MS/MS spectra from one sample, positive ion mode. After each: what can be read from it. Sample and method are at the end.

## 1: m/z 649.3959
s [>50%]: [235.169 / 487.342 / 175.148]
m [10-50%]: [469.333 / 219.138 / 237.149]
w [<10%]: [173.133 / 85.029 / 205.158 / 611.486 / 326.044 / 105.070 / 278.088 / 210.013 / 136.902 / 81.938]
Tentative composition C36H57O10+. (p = 0.61). It comes off at 371 s.
Peak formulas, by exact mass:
  85.029 = C4H5O2+
  105.070 = C8H9+
  173.133 = C13H17+
  175.148 = C13H19+
  205.158 = C14H21O+
  219.138 = C14H19O2+
  235.169 = C15H23O2+
  237.149 = C14H21O3+
  469.333 = C30H45O4+ (loss of C6H12O6)
  487.342 = C30H47O5+ (loss of C6H10O5)

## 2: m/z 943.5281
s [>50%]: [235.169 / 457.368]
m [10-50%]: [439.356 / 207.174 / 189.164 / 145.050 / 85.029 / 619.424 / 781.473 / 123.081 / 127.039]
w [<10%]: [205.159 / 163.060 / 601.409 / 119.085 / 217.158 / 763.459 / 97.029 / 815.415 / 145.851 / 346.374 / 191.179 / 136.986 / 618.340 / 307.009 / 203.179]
C48H79O18+; most likely C48H78O18 as [M+H]+. No structure assigned. (p = 0.74). It comes off at 351 s.
Peak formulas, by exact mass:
  85.029 = C4H5O2+
  97.029 = C5H5O2+
  119.085 = C9H11+
  123.081 = C8H11O+
  127.039 = C6H7O3+
  145.050 = C6H9O4+
  163.060 = C6H11O5+
  189.164 = C14H21+
  205.159 = C14H21O+
  207.174 = C14H23O+
  217.158 = C15H21O+
  235.169 = C15H23O2+
  439.356 = C30H47O2+
  457.368 = C30H49O3+
  601.409 = C36H57O7+
  781.473 = C42H69O13+ (loss of C6H10O5)

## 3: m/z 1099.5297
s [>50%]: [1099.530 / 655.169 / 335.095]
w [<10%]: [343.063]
Tentative composition C52H84NaO23+. (p = 0.53). It comes off at 368 s.
Peak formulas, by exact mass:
  335.095 = C11H20NaO10+
  655.169 = C23H36NaO20+
  1099.530 = C52H84NaO23+ precursor

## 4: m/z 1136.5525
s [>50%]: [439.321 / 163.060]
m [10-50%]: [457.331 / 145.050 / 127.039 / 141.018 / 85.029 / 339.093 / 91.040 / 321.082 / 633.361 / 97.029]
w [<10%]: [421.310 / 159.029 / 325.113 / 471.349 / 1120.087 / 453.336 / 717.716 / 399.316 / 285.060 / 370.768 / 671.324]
Tentative composition C53H86NO25+. This ion alone may not settle the call. (p = 0.70). It comes off at 345 s.
Peak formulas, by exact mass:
  85.029 = C4H5O2+
  91.040 = C3H7O3+
  97.029 = C5H5O2+
  127.039 = C6H7O3+
  141.018 = C6H5O4+
  145.050 = C6H9O4+
  159.029 = C6H7O5+
  163.060 = C6H11O5+
  321.082 = C12H17O10+
  325.113 = C12H21O10+
  339.093 = C12H19O11+
  421.310 = C29H41O2+
  439.321 = C29H43O3+
  457.331 = C29H45O4+

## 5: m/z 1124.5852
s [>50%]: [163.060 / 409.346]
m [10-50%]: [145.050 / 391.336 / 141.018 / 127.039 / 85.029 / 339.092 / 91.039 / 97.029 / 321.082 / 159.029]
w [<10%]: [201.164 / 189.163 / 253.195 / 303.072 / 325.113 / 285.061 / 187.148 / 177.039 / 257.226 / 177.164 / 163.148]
[M+NH4]+ of C53H86O24; a weak lead is Camellioside E, CC1(C)CCC2(O)C(O)CC3(C)C(=CCC4C5(C)CCC(OC6OC(C(=O)O)C(O)C(OC7OC(CO)C(O)C(O)C7OC7OC(CO)C(O)C(O)C7O)C6OC6OC(CO)C(O)C(O)C6O)C(C)(C)C5CCC43C)C2C1 or something close to it. Class: Prenol lipids. (p = 0.51). It comes off at 361 s.
Candidates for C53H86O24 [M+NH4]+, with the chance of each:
  Camellioside E, CC1(C)CCC2(O)C(O)CC3(C)C(=CCC4C5(C)CCC(OC6OC(C(=O)O)C(O)C(OC7OC(CO)C(O)C(O)C7OC7OC(CO)C(O)C(O)C7O)C6OC6OC(CO)C(O)C(O)C6O)C(C)(C)C5CCC43C)C2C1 (0.08)
  CC1(C)CC2C3=CCC4C5(C)CCC(OC6OC(C(=O)O)C(O)C(O)C6OC6OC(CO)C(O)C(O)C6OC6OC(CO)C(O)C(O)C6O)C(C)(CO)C5CCC4(C)C3(C)CCC2(C)C(OC2OCC(O)C(O)C2O)C1O (0.05)
  Soyasaponin A2, CC1(C)CC2C3=CCC4C5(C)CCC(OC6OC(C(=O)O)C(O)C(O)C6OC6OC(CO)C(O)C(O)C6O)C(C)(CO)C5CCC4(C)C3(C)CCC2(C)C(OC2OCC(O)C(OC3OC(CO)C(O)C(O)C3O)C2O)C1O (0.03)
  something else (0.84)
Peak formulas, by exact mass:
  85.029 = C4H5O2+
  91.039 = C3H7O3+
  97.029 = C5H5O2+
  127.039 = C6H7O3+
  141.018 = C6H5O4+
  145.050 = C6H9O4+
  159.029 = C6H7O5+
  163.060 = C6H11O5+
  189.163 = C14H21+
  201.164 = C15H21+
  253.195 = C19H25+
  303.072 = C12H15O9+
  321.082 = C12H17O10+
  325.113 = C12H21O10+
  339.092 = C12H19O11+
  391.336 = C29H43+
  409.346 = C29H45O+

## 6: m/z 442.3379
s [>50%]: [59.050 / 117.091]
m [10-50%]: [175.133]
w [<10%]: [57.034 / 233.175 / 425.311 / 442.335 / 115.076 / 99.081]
[M+NH4]+ of C21H44O8, probably PPG (7), CC(O)COC(C)COC(C)COC(C)COC(C)COC(C)COC(C)CO. Class: Organooxygen compounds. (p = 0.86). It comes off at 371 s.
Candidates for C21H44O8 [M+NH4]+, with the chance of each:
  PPG (7), CC(O)COC(C)COC(C)COC(C)COC(C)COC(C)COC(C)CO (0.86)
  CC(O)COCC(C)OCC(C)OCC(C)OCC(C)OCC(C)OCC(C)O (0.03)
  something else (0.11)
Peak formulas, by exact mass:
  57.034 = C3H5O+
  59.050 = C3H7O+
  115.076 = C6H11O2+
  117.091 = C6H13O2+
  175.133 = C9H19O3+
  233.175 = C12H25O4+
  425.311 = C21H45O8+ (loss of NH3)
  442.335 = C21H48NO8+ precursor

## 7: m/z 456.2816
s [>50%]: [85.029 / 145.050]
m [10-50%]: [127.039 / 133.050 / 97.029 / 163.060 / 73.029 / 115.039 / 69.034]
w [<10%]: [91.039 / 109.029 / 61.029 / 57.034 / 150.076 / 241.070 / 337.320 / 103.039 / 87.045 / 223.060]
[M+NH4]+ of C20H38O10; a weak lead is CCCCCCCCOC1OC(COC2OC(C)C(O)C(O)C2O)C(O)C(O)C1O or something close to it. Class: Fatty Acyls. (p = 0.52). It comes off at 355 s.
Peak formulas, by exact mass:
  57.034 = C3H5O+
  61.029 = C2H5O2+
  69.034 = C4H5O+
  73.029 = C3H5O2+
  85.029 = C4H5O2+
  91.039 = C3H7O3+
  97.029 = C5H5O2+
  109.029 = C6H5O2+
  115.039 = C5H7O3+
  127.039 = C6H7O3+
  133.050 = C5H9O4+
  145.050 = C6H9O4+
  150.076 = C5H12NO4+
  163.060 = C6H11O5+

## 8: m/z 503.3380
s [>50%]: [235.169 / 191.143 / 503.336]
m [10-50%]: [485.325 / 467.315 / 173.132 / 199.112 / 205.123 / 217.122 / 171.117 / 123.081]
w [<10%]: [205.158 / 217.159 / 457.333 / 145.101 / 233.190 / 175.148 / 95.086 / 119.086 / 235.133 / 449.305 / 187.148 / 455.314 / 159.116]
Tentative composition C30H47O6+. (p = 0.81). It comes off at 339 s.
Peak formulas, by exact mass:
  95.086 = C7H11+
  119.086 = C9H11+
  123.081 = C8H11O+
  145.101 = C11H13+
  171.117 = C13H15+
  173.132 = C13H17+
  175.148 = C13H19+
  191.143 = C13H19O+
  199.112 = C14H15O+
  205.123 = C13H17O2+
  205.158 = C14H21O+
  217.122 = C14H17O2+
  217.159 = C15H21O+
  233.190 = C16H25O+
  235.169 = C15H23O2+
  457.333 = C29H45O4+ (loss of CH2O2)
  467.315 = C30H43O4+ (loss of 2 H2O)
  503.336 = C30H47O6+ precursor

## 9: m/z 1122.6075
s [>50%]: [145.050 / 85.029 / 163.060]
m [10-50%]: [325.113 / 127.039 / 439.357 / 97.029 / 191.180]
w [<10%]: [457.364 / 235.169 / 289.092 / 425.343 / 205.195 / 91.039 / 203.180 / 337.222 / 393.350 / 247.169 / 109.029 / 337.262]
C54H92NO23+; most likely C54H88O23 as [M+NH4]+. No structure assigned. (p = 0.99). It comes off at 341 s.
Candidates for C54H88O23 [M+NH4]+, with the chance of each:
  Calenduloside D, CC1(C)CCC2(C(=O)OC3OC(CO)C(O)C(O)C3O)CCC3(C)C(=CCC4C5(C)CCC(OC6OC(CO)C(O)C(OC7OC(CO)C(O)C(O)C7O)C6OC6OC(CO)C(O)C(O)C6O)C(C)(C)C5CCC43C)C2C1 (0.18)
  CC1(C)CCC2(C(=O)O)CCC3(C)C(=CCC4C5(C)CCC(OC6OC(CO)C(O)C(OC7OC(CO)C(O)C(OC8OC(CO)C(O)C(O)C8O)C7O)C6OC6OC(CO)C(O)C(O)C6O)C(C)(C)C5CCC43C)C2C1 (in silico) (0.05)
  CC1(C)CCC2(C(=O)OC3OC(CO)C(O)C(O)C3OC3OC(CO)C(O)C(O)C3O)CCC3(C)C(=CCC4C5(C)CCC(OC6OC(CO)C(O)C(O)C6OC6OC(CO)C(O)C(O)C6O)C(C)(C)C5CCC43C)C2C1 (0.04)
  something else (0.73)
Peak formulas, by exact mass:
  85.029 = C4H5O2+
  91.039 = C3H7O3+
  97.029 = C5H5O2+
  127.039 = C6H7O3+
  145.050 = C6H9O4+
  163.060 = C6H11O5+
  191.180 = C14H23+
  203.180 = C15H23+
  205.195 = C15H25+
  235.169 = C15H23O2+
  289.092 = C12H17O8+
  325.113 = C12H21O10+
  337.222 = C16H33O7+
  425.343 = C29H45O2+
  439.357 = C30H47O2+

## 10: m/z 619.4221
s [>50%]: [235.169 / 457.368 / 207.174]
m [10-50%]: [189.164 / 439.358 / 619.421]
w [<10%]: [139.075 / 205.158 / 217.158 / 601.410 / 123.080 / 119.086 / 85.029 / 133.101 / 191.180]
Tentative composition C36H59O8+. (p = 0.51). It comes off at 340 s.
Peak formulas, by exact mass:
  119.086 = C9H11+
  123.080 = C8H11O+
  139.075 = C8H11O2+
  189.164 = C14H21+
  205.158 = C14H21O+
  207.174 = C14H23O+
  217.158 = C15H21O+
  235.169 = C15H23O2+
  439.358 = C30H47O2+ (loss of C6H12O6)
  457.368 = C30H49O3+ (loss of C6H10O5)
  601.410 = C36H57O7+ (loss of H2O)
  619.421 = C36H59O8+ precursor

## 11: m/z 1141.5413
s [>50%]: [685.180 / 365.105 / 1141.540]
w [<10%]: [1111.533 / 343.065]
[M+Na]+ of C54H86O24; a weak lead is CC1(C)CCC2(CO)C(=O)CC3(C)C(=CCC4C5(C)CCC(OC6OC(C(=O)O)C(O)C(OC7OC(CO)C(O)C(O)C7OC7OC(CO)C(O)C(O)C7O)C6OC6OC(CO)C(O)C(O)C6O)C(C)(C)C5CCC43C)C2C1 or something close to it. Class: Organooxygen compounds. (p = 0.52). It comes off at 369 s.
Candidates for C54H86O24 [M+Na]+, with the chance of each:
  CC1(C)CCC2(CO)C(=O)CC3(C)C(=CCC4C5(C)CCC(OC6OC(C(=O)O)C(O)C(OC7OC(CO)C(O)C(O)C7OC7OC(CO)C(O)C(O)C7O)C6OC6OC(CO)C(O)C(O)C6O)C(C)(C)C5CCC43C)C2C1 (0.14)
  something else (0.86)
Peak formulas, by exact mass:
  365.105 = C12H22NaO11+
  685.180 = C24H38NaO21+
  1111.533 = C53H84NaO23+ (loss of CH2O)
  1141.540 = C54H86NaO24+ precursor

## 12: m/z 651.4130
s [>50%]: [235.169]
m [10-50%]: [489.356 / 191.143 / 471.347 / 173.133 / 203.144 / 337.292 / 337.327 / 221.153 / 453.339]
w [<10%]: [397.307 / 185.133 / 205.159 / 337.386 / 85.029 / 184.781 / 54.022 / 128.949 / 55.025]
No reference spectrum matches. Formula: undetermined. Fragments with one fitting formula: 173.133 C13H17+, 85.029 C4H5O2+. It comes off at 346 s.

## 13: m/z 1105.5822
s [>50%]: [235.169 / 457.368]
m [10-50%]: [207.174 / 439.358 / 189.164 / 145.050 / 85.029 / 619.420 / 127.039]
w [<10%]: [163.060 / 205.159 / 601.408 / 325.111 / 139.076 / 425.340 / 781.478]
C54H89O23+; most likely C54H88O23 as [M+H]+. No structure assigned. Class: Prenol lipids. (p = 0.92). It comes off at 340 s.
Candidates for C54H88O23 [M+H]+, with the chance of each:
  Calenduloside D, CC1(C)CCC2(C(=O)OC3OC(CO)C(O)C(O)C3O)CCC3(C)C(=CCC4C5(C)CCC(OC6OC(CO)C(O)C(OC7OC(CO)C(O)C(O)C7O)C6OC6OC(CO)C(O)C(O)C6O)C(C)(C)C5CCC43C)C2C1 (0.10)
  something else (0.90)
Peak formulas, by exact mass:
  85.029 = C4H5O2+
  127.039 = C6H7O3+
  139.076 = C8H11O2+
  145.050 = C6H9O4+
  163.060 = C6H11O5+
  189.164 = C14H21+
  205.159 = C14H21O+
  207.174 = C14H23O+
  235.169 = C15H23O2+
  439.358 = C30H47O2+
  457.368 = C30H49O3+
  619.420 = C36H59O8+

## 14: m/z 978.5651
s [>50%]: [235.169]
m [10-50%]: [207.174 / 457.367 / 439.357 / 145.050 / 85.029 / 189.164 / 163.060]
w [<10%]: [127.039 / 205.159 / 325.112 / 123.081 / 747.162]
C48H84NO19+; most likely C48H80O19 as [M+NH4]+. No structure assigned. A better scan would help confirm this. (p = 0.86). It comes off at 351 s.
Peak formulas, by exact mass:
  85.029 = C4H5O2+
  123.081 = C8H11O+
  127.039 = C6H7O3+
  145.050 = C6H9O4+
  163.060 = C6H11O5+
  189.164 = C14H21+
  205.159 = C14H21O+
  207.174 = C14H23O+
  235.169 = C15H23O2+
  439.357 = C30H47O2+
  457.367 = C30H49O3+

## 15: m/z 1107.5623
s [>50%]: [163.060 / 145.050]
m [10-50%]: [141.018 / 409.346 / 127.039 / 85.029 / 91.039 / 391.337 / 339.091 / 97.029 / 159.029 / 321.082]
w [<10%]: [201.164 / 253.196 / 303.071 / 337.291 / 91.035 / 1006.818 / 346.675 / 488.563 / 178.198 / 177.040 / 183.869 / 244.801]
[M+H]+ of C53H86O24; a weak lead is CC1(C)CCC2(C(=O)OC3OC(COC4OCC(O)C(O)C4O)C(O)C(OC4OC(CO)C(O)C(O)C4O)C3OC3OC(CO)C(O)C(O)C3O)CCC3(C)C(=CCC4C5(C)CC(O)C(O)C(C)(CO)C5CCC43C)C2C1 or something close to it. Class: Prenol lipids. A better scan would help confirm this. (p = 0.51). It comes off at 361 s.
Peak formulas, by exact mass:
  85.029 = C4H5O2+
  91.039 = C3H7O3+
  97.029 = C5H5O2+
  127.039 = C6H7O3+
  141.018 = C6H5O4+
  145.050 = C6H9O4+
  159.029 = C6H7O5+
  163.060 = C6H11O5+
  201.164 = C15H21+
  303.071 = C12H15O9+
  321.082 = C12H17O10+
  391.337 = C29H43+
  409.346 = C29H45O+

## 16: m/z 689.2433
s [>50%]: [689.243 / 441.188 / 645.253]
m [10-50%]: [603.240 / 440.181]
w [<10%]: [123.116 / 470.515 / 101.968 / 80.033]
Tentative composition C32H42NaO15+. A better scan would help confirm this. (p = 0.70). It comes off at 343 s.
Peak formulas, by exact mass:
  123.116 = C9H15+
  440.181 = C23H29NaO7+•
  441.188 = C23H30NaO7+
  645.253 = C31H42NaO13+ (loss of CO2)
  689.243 = C32H42NaO15+ precursor

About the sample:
Species: Neolitsea sericea
Mass spectrometer: Orbitrap Fusion
Study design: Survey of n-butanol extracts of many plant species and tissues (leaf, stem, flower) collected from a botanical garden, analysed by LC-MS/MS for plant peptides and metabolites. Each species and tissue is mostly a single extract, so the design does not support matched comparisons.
Material: leaf
Setting: botanical garden, adult live plants
Data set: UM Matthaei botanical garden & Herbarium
Keywords: Plant peptides
